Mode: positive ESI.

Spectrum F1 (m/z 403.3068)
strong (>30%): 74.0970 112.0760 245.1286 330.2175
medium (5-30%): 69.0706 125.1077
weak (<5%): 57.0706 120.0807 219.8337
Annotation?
Small ions: 125.1077 C7H13N2+, 112.0760 C6H10NO+, 74.0970 C4H12N+. Formula: undetermined. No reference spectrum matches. Retention time: 7.4 min.

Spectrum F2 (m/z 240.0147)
strong (>30%): 194.0092 [C9H8NS2+ loss of CH2O2] 222.0041 [C10H8NOS2+ loss of H2O]
medium (5-30%): 136.0215 [C7H6NS+] 167.9936 [C7H6NS2+ loss of C3H4O2] 240.0145 [C10H10NO2S2+ (precursor)]
weak (<5%): 88.0220 166.9857
Which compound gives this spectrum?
Tentatively 2-(1,3-benzothiazol-2-ylsulfanyl)propanoic acid, CC(Sc1nc2ccccc2s1)C(=O)O (C10H9NO2S2, [M+H]+). Likely class: Benzothiazoles. Estimated probability 0.55. Retention time: 7.4 min.
Chance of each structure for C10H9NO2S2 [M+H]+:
- 2-(1,3-benzothiazol-2-ylsulfanyl)propanoic acid, CC(Sc1nc2ccccc2s1)C(=O)O 0.55
- other 0.45

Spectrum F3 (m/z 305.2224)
strong (>30%): 134.0601 [C8H8NO+] 135.0637 198.1489 [C11H20NO2+]
medium (5-30%): 72.0450 [C3H6NO+] 106.0655 [C7H8N+] 107.0682 107.0858 [C8H11+] 108.0810 [C7H10N+] 125.0964 [C8H13O+] 135.0803 [C9H11O+] 138.0372 153.0368 153.0910 [C9H13O2+] 154.0402 170.1539 [C10H20NO+] 305.2224 [C18H29N2O2+ (precursor)]
weak (<5%): 79.0549 88.0221
Identity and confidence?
[M+H]+ of C18H28N2O2; a weak lead is N,N,N'-trimethyl-N'-phenylnonanediamide, CN(C)C(=O)CCCCCCCC(=O)N(C)c1ccccc1 or something close to it. Likely class: Benzene and substituted derivatives. Estimated probability 0.52. Retention time: 7.4 min.
Chance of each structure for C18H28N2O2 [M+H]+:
- N,N,N'-trimethyl-N'-phenylnonanediamide, CN(C)C(=O)CCCCCCCC(=O)N(C)c1ccccc1 0.37
- other 0.63

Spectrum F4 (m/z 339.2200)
strong (>30%): 71.0861 [C5H11+] 93.0010 [C2H5O2S+] 121.0320 [C4H9O2S+] 165.0580 [C6H13O3S+] 227.0947 [C8H19O5S+]
medium (5-30%): 57.0706 [C4H9+] 62.9906 [CH3OS+] 74.9905 [C2H3OS+] 77.0061 [C2H5OS+] 88.0220 89.0602 [C4H9O2+] 133.0860 [C6H13O3+] 139.0423 [C4H11O3S+] 183.0685 [C6H15O4S+] 277.1836 [C14H29O3S+ loss of C2H6O2] 339.2190 [C16H35O5S+ (precursor)]
weak (<5%): 58.9956 209.0842 [C8H17O4S+]
What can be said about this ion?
Likely formula C16H34O5S ([M+H]+, ion C16H35O5S+). Estimated probability 0.71. Retention time: 7.4 min.

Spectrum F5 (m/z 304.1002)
strong (>30%): 134.0602 [C8H8NO+]
medium (5-30%): 57.0706 [C4H9+] 71.0861 [C5H11+] 74.0607 [C3H8NO+] 88.0222 [C3H6NS+] 88.0763 [C4H10NO+] 106.0655 [C7H8N+] 122.0814 [C4H12NO3+] 137.0962 [C9H13O+] 153.0369 [C8H9OS+] 160.0758 [C10H10NO+] 258.1858 286.1794
weak (<5%): 69.0706 [C5H9+] 132.9585 151.9768 160.9531 256.2631
Identity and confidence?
Likely formula C16H17NO3S ([M+H]+, ion C16H18NO3S+). Estimated probability 0.84. Retention time: 7.4 min.

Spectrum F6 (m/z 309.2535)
strong (>30%): 86.0969 [C5H12N+] 224.1644 [C13H22NO2+ loss of C5H11N] 309.2534 [C18H33N2O2+ (precursor)]
medium (5-30%): 139.0754 [C8H11O2+] 174.0914 196.1695 [C12H22NO+]
weak (<5%): 84.0813 [C5H10N+] 111.0807 112.0759 264.1050
What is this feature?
Tentatively 1,8-di(piperidin-1-yl)octane-1,8-dione, O=C(CCCCCCC(=O)N1CCCCC1)N1CCCCC1 (C18H32N2O2, [M+H]+). Estimated probability 0.55. Retention time: 7.4 min.
Chance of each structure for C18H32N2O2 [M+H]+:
- 1,8-di(piperidin-1-yl)octane-1,8-dione, O=C(CCCCCCC(=O)N1CCCCC1)N1CCCCC1 0.55
- other 0.45

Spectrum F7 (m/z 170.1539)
strong (>30%): 170.1538 [C10H20NO+ (precursor)]
medium (5-30%): 55.0185 [C3H3O+] 55.0549 [C4H7+] 72.0450 [C3H6NO+ loss of C7H14] 125.0962 [C8H13O+ loss of C2H7N]
weak (<5%): 69.0705 [C5H9+] 79.0547 [C6H7+ loss of C4H13NO] 81.0704 [C6H9+ loss of C4H11NO] 83.0861 [C6H11+ loss of C4H9NO] 86.0969 [C5H12N+ loss of C5H8O] 97.1016 [C7H13+ loss of C3H7NO] 98.0606 100.0761 [C5H10NO+ loss of C5H10] 107.0859 [C8H11+ loss of C2H9NO] 112.0758 [C6H10NO+ loss of C4H10] 114.0917 128.9510 146.9614
Best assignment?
Tentatively the lipid FA 8:1 amide of dimethylamine (C10H19NO, [M+H]+). Estimated probability 0.67. Retention time: 7.4 min.

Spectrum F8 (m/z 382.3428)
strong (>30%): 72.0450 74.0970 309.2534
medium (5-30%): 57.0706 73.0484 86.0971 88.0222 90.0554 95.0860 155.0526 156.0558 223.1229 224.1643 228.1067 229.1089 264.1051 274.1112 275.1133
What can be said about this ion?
Small ions: 156.0558 C9H6N3+, 95.0860 C7H11+, 90.0554 C3H8NO2+, 86.0971 C5H12N+, 74.0970 C4H12N+, 72.0450 C3H6NO+. Commonly read as 86.0971 (leucine or isoleucine immonium), though other structures fit. Formula: undetermined. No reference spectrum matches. Retention time: 7.4 min.

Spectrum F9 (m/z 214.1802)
strong (>30%): 109.1015 [C8H13+] 133.1012 [C10H13+ loss of C2H11NO2] 151.1118 [C10H15O+ loss of C2H9NO] 169.1223 [C10H17O2+ loss of C2H7N] 186.0913
medium (5-30%): 67.0549 [C5H7+] 69.0705 [C5H9+] 81.0704 [C6H9+] 85.0289 [C4H5O2+] 91.0547 [C7H7+] 92.0499 [C6H6N+] 93.0703 [C7H9+] 105.0703 [C8H9+] 107.0859 [C8H11+] 123.1170 [C9H15+ loss of C3H9NO2] 181.9727 196.0759 214.1800 [C12H24NO2+ (precursor)]
Best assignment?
Ion formula probably C12H24NO2+. Estimated probability 0.88. Retention time: 7.4 min.

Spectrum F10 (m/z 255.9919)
strong (>30%): 104.9831 [C3H5S2+] 255.9919 [C10H10NOS3+ (precursor)]
medium (5-30%): 73.0113 [C3H5S+] 118.0654 [C8H8N+] 136.9548 150.0373 [C8H8NS+] 151.0087 [C7H5NOS+•] 152.0166 [C7H6NOS+] 153.9780 [C6H4NS2+] 162.0374 [C9H8NS+ loss of CH2OS2] 163.0451 [C9H9NS+•] 178.0321 [C9H8NOS+ loss of CH2S2] 181.9728 [C7H4NOS2+ loss of C3H6S]
weak (<5%): 61.0113 [C2H5S+] 86.0970 124.0217 227.9967 238.0325
Which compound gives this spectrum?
Ion formula probably C10H10NOS3+. Estimated probability 0.72. Retention time: 7.4 min.

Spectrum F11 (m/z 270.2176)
strong (>30%): 72.0450 [C3H6NO+] 112.0759 [C6H10NO+]
medium (5-30%): 69.0705 [C5H9+] 111.0920 [C6H11N2+] 181.1698 [C11H21N2+ loss of C3H7NO2]
weak (<5%): 57.0706 71.0609 141.1386 [C8H17N2+] 157.1337 270.2166 [C14H28N3O2+ (precursor)]
Best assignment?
Ion formula probably C14H28N3O2+. Estimated probability 0.63. Retention time: 7.4 min.

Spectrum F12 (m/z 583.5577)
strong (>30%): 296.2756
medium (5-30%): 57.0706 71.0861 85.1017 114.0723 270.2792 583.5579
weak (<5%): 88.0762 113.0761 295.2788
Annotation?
Small ions: 85.1017 C6H13+, 71.0861 C5H11+. Formula: undetermined. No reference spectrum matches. Retention time: 7.5 min.

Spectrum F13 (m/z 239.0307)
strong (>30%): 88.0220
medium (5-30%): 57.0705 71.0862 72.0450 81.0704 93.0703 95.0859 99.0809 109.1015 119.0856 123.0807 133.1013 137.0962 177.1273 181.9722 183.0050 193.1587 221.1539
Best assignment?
Tentative formulas, best first: C10H11N2OS2+ (65% of fragment height). The first would be C10H10N2OS2 as [M+H]+. Assuming C10H11N2OS2+: main product ions: 183.0050 C7H7N2S2+, 119.0856 C9H11+, 93.0703 C7H9+, 88.0220 C3H6NS+, 81.0704 C6H9+, 72.0450 C3H6NO+. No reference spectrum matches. Retention time: 7.5 min.

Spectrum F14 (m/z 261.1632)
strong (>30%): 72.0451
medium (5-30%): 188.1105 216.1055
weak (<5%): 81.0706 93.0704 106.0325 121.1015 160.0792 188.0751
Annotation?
Neutral losses: C2H7N to 216.1055. Tentative formulas, best first: C12H25N2O2S+ (82% of fragment height). The first would be C12H24N2O2S as [M+H]+. Assuming C12H25N2O2S+: fragment formulas: 216.1055 C10H18NO2S+, 188.1105 C9H18NOS+, 72.0451 C3H6NO+. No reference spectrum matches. Retention time: 7.5 min.

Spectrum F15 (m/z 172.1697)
strong (>30%): 116.1072 [C6H14NO+ from *N(CCCC)C(C)=O] 172.1693 [C10H22NO+ (precursor)]
medium (5-30%): 57.0706 [C4H9+ from *CCCC] 60.0450 [C2H6NO+] 130.1591 [C8H20N+ loss of C2H2O]
weak (<5%): 74.0970 [C4H12N+ loss of C6H10O]
What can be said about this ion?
[M+H]+ of C10H21NO, probably N,N-Dibutylacetamide, CCCCN(CCCC)C(C)=O. Estimated probability 0.71. Retention time: 7.5 min.
Chance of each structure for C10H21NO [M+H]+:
- N,N-Dibutylacetamide, CCCCN(CCCC)C(C)=O 0.71
- other 0.29

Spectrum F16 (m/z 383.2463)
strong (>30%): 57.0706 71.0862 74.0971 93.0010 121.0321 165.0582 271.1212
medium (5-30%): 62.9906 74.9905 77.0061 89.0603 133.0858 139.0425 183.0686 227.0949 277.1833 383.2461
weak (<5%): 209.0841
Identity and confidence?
Small ions: 89.0603 C4H9O2+, 74.0971 C4H12N+, 71.0862 C5H11+. Commonly read as 89.0603 (polyethylene glycol unit), though other structures fit. Formula: undetermined. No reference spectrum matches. Retention time: 7.5 min.

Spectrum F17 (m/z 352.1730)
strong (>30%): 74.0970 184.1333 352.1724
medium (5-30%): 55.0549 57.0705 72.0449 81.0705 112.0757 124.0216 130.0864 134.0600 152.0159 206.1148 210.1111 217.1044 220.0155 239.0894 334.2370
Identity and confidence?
Small ions: 134.0600 C8H8NO+, 130.0864 C6H12NO2+, 112.0757 C6H10NO+, 81.0705 C6H9+, 74.0970 C4H12N+, 72.0449 C3H6NO+, 57.0705 C4H9+. Tentative formulas, best first: C16H27NNaO6+ (72% of fragment height). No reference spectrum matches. Retention time: 7.5 min.

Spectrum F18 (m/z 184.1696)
strong (>30%): 184.1695 [C11H22NO+ (precursor)]
medium (5-30%): 55.0549 [C4H7+] 86.0969 [C5H12N+ loss of C6H10O] 112.0759 [C6H10NO+ loss of C5H12] 130.0863
weak (<5%): 69.0705 [C5H9+] 71.0860 [C5H11+] 72.0450 [C3H6NO+] 81.0705 [C6H9+] 90.0177 106.0653 128.1437 [C8H18N+ loss of C3H4O] 134.0600 139.0214 142.1230 [C8H16NO+ loss of C3H6] 150.0173 155.9740 165.9780
Identity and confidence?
Likely formula C11H21NO ([M+H]+, ion C11H22NO+). Estimated probability 0.85. Retention time: 7.6 min.

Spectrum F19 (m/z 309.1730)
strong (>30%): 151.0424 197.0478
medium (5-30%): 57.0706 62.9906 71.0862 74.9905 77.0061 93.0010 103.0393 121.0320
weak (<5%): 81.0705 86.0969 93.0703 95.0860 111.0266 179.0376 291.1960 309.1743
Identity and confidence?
Tentative formulas, best first: C14H29O5S+ (80% of fragment height); C17H26ClN2O+ (51% of fragment height). The first would be C14H28O5S as [M+H]+. Assuming C14H29O5S+: main product ions: 197.0478 C6H13O5S+, 179.0376 C6H11O4S+, 151.0424 C5H11O3S+, 121.0320 C4H9O2S+, 111.0266 C6H7S+, 103.0393 C4H7O3+, 93.0010 C2H5O2S+, 81.0705 C6H9+, 77.0061 C2H5OS+, 74.9905 C2H3OS+, 71.0862 C5H11+, 62.9906 CH3OS+, 57.0706 C4H9+. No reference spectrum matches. Retention time: 7.6 min.

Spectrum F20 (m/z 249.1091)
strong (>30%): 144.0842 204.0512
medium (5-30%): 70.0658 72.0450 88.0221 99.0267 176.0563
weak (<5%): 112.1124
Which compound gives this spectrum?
Neutral losses: C2H7N to 204.0512. Tentative formulas, best first: C10H21N2OS2+ (100% of fragment height). The first would be C10H20N2OS2 as [M+H]+. Assuming C10H21N2OS2+: fragment formulas: 204.0512 C8H14NOS2+, 176.0563 C7H14NS2+, 144.0842 C7H14NS+, 99.0267 C5H7S+, 88.0221 C3H6NS+, 72.0450 C3H6NO+, 70.0658 C4H8N+. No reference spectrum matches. Retention time: 7.6 min.

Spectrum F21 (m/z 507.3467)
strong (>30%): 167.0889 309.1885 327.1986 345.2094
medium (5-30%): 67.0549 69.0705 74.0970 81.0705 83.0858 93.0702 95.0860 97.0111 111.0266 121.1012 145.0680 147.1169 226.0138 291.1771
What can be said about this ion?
Small ions: 147.1169 C11H15+, 121.1012 C9H13+, 95.0860 C7H11+, 93.0702 C7H9+, 83.0858 C6H11+, 81.0705 C6H9+, 74.0970 C4H12N+, 69.0705 C5H9+, 67.0549 C5H7+. Formula: undetermined. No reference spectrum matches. Retention time: 7.6 min.

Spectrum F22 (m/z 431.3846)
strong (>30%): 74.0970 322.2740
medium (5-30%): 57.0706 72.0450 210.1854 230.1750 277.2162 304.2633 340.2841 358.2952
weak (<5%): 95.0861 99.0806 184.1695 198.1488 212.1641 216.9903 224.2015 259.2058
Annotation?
Small ions: 74.0970 C4H12N+, 72.0450 C3H6NO+. Tentative formulas, best first: C24H51N2O4+ (49% of fragment height). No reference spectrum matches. Retention time: 7.6 min.

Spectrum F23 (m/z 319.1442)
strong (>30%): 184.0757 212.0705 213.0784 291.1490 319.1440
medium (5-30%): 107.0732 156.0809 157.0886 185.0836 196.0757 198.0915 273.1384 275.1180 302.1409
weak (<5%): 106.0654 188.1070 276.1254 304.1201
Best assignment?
Neutral losses: CO to 291.1490. Small ions: 156.0809 C11H10N+. Formula: undetermined. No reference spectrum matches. Retention time: 7.6 min.

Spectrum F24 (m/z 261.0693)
strong (>30%): 233.0379 [C11H9N2O2S+ loss of C2H4] 261.0691 [C13H13N2O2S+ (precursor)]
medium (5-30%): 189.0480 [C10H9N2S+ loss of C3H4O2] 215.0274 [C11H7N2OS+ loss of C2H6O] 243.0586 [C13H11N2OS+ loss of H2O]
weak (<5%): 156.0841 188.0563 215.0613 216.0510 217.0796 [C12H13N2S+ loss of CO2]
Identity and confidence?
Likely formula C13H12N2O2S ([M+H]+, ion C13H13N2O2S+). Estimated probability 0.86. Retention time: 7.6 min.

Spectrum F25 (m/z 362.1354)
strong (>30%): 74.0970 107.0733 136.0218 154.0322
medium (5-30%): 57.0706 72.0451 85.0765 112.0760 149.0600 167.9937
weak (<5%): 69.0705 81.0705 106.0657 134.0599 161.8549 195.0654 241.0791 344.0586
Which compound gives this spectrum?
Tentative formulas, best first: C18H24N3OS2+ (77% of fragment height). The first would be C18H23N3OS2 as [M+H]+. Assuming C18H24N3OS2+: main product ions: 167.9937 C7H6NS2+, 154.0322 C7H8NOS+, 136.0218 C7H6NS+, 112.0760 C6H10NO+, 85.0765 C4H9N2+, 74.0970 C4H12N+, 72.0451 C3H6NO+, 57.0706 C4H9+. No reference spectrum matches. Retention time: 7.7 min.

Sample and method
Instrument: Q Exactive HF
Preparation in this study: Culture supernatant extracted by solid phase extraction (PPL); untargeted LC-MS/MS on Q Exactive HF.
Sample: extract: solid phase extraction (PPL); material: culture supernatant
Title: Iron Oxidizing Bacteria Exo-Metabolomics
Repository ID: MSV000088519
